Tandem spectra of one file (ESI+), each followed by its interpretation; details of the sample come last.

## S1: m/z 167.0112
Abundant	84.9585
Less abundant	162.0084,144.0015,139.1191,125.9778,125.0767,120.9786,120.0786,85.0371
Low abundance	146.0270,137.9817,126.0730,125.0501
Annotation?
Likely inorganic or metal-containing ion. Eluted at 4.3 min.

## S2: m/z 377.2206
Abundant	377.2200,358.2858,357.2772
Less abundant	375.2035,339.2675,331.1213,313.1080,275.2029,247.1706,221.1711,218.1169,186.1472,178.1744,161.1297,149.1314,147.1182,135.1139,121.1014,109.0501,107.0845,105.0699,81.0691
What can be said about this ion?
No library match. No confident formula. Low-mass fragments fit 149.1314 C11H17+, 107.0845 C8H11+, 105.0699 C8H9+, 81.0691 C6H9+. Eluted at 3.6 min.

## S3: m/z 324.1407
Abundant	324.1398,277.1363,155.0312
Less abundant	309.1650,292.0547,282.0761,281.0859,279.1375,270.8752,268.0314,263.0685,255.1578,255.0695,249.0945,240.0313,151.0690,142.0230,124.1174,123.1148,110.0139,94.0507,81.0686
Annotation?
Likely formula C14H23NO6 ([M+Na]+, ion C14H23NNaO6+). A better scan would help confirm this. Eluted at 4.0 min.

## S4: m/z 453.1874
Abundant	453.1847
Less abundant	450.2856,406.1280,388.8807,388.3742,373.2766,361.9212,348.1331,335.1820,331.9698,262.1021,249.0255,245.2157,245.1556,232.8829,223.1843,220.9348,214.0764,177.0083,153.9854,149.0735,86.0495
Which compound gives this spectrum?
Tentative composition C24H30NaO7+. Another ion of the same compound would help confirm this. Eluted at 3.9 min.

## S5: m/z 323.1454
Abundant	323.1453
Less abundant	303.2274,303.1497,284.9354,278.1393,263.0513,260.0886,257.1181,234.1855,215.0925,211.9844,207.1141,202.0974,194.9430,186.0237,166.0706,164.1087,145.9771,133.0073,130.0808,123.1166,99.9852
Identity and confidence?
Tentative composition C15H24NaO6+. Another ion of the same compound would help confirm this. Eluted at 3.7 min.

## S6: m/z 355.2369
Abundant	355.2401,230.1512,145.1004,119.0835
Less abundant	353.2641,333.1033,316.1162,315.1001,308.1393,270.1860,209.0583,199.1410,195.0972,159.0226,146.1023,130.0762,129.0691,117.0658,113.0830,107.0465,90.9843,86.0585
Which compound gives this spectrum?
Tentative composition C22H31N2O2+. A better scan would help confirm this. Eluted at 3.6 min.

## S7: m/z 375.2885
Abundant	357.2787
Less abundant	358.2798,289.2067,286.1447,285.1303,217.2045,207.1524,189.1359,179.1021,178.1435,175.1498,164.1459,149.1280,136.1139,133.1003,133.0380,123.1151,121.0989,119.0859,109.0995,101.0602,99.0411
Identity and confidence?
Ion formula C24H39O3+; adduct and structure open. Much of the strong signal is not assigned to this ion. Eluted at 4.1 min.

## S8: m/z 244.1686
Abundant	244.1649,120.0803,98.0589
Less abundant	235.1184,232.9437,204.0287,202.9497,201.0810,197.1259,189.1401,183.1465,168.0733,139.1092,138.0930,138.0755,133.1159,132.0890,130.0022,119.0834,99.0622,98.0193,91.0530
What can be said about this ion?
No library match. Ranked ion formulas (unconfirmed): C16H22NO+ 0.45. Low-mass fragments fit 91.0530 C7H7+. Eluted at 3.8 min.

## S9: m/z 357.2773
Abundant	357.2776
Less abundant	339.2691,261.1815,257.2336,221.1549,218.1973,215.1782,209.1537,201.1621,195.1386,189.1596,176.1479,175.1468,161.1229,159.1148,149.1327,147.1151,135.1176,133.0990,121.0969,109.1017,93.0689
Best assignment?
Assigned ions: 261.1815 C17H25O2+, 175.1468 C13H19+, 159.1148 C12H15+, 147.1151 C11H15+. Tentative composition C24H37O2+. Eluted at 4.1 min.

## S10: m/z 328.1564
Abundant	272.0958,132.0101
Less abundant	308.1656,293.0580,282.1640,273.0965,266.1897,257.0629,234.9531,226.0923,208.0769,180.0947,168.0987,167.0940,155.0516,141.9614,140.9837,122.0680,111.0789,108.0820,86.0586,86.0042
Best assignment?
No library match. No confident formula. Low-mass fragments fit 86.0586 C4H8NO+. Eluted at 3.7 min.

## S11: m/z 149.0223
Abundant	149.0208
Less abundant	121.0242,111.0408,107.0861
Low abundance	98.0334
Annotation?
Tentative composition C8H5O3+. A better scan would help confirm this. Eluted at 3.5 min.

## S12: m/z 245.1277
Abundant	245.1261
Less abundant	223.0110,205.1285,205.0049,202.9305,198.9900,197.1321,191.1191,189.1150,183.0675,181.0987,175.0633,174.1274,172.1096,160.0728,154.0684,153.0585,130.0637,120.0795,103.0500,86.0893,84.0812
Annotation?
Peaks explained: 174.1274 C12H16N+, 172.1096 C12H14N+, 130.0637 C9H8N+, 103.0500 C3H7N2O2+, 84.0812 C5H10N+. Tentatively cyclo(L-Phe-D-Pro), O=C1NC(Cc2ccccc2)C(=O)N2CCCC12 or a related isomer (C14H16N2O2, [M+H]+). Eluted at 4.1 min.

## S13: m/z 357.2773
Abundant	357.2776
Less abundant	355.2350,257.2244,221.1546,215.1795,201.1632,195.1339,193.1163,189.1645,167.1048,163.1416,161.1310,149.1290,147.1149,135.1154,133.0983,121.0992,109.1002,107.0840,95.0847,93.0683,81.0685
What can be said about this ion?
Main product ions: 161.1310 C12H17+, 135.1154 C10H15+, 93.0683 C7H9+, 81.0685 C6H9+. Ion formula C24H37O2+; adduct and structure open. Eluted at 3.7 min.

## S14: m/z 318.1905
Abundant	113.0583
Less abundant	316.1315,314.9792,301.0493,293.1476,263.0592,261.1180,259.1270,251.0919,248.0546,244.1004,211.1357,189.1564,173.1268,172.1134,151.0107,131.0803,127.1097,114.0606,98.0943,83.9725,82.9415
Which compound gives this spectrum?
Likely formula C15H27NO6 ([M+H]+, ion C15H28NO6+). A better scan would help confirm this. Eluted at 3.7 min.

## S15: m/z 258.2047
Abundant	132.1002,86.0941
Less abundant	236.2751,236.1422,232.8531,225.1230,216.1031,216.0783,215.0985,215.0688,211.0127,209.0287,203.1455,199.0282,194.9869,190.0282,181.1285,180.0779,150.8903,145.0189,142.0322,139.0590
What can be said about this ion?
Ion formula C14H28NO3+; adduct and structure open. A better scan would help confirm this. Much of the strong signal is not assigned to this ion. Eluted at 3.7 min.

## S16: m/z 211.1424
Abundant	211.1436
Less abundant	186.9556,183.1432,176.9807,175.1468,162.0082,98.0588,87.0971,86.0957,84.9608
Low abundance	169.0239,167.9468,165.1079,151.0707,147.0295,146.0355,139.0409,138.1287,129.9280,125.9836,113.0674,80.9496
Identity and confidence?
Ion formula C11H19N2O2+; adduct and structure open. A better scan would help confirm this. Eluted at 4.6 min.

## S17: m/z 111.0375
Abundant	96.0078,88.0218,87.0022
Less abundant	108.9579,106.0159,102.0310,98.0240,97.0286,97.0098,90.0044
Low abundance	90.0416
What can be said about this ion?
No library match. No confident formula. Eluted at 4.7 min.

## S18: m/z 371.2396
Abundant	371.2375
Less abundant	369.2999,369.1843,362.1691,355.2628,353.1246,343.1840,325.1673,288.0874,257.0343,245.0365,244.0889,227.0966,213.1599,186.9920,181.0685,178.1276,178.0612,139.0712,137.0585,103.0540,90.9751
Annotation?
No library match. No confident formula. Low-mass fragments fit 103.0540 C8H7+. Eluted at 3.5 min.

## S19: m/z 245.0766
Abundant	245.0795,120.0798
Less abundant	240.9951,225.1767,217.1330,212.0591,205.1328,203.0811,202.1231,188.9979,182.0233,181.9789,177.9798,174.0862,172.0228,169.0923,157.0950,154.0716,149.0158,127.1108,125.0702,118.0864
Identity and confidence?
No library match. No confident formula. Eluted at 3.5 min.

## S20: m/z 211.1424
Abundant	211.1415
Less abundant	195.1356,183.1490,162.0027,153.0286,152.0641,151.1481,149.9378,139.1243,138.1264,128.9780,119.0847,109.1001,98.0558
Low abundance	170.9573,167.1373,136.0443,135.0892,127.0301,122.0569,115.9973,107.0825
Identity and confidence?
Ion formula C11H19N2O2+; adduct and structure open. A better scan would help confirm this. Eluted at 3.7 min.

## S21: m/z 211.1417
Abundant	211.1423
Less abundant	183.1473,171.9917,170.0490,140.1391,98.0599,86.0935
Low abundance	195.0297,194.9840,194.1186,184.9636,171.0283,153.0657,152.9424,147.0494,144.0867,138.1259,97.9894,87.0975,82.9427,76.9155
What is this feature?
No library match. No confident formula. Low-mass fragments fit 138.1259 C9H16N+. Eluted at 5.3 min.

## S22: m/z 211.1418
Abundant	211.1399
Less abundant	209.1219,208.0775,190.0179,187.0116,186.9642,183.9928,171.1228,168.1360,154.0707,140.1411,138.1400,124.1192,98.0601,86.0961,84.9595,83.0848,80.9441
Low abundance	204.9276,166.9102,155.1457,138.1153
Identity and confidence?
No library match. No confident formula. Low-mass fragments fit 140.1411 C9H18N+, 86.0961 C5H12N+, 83.0848 C6H11+. Eluted at 5.7 min.

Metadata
Instrument: maXis
Run type: blank
Method: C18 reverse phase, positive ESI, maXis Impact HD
Project: HMP cultures full set
Tags: bacteria, cultures, gut
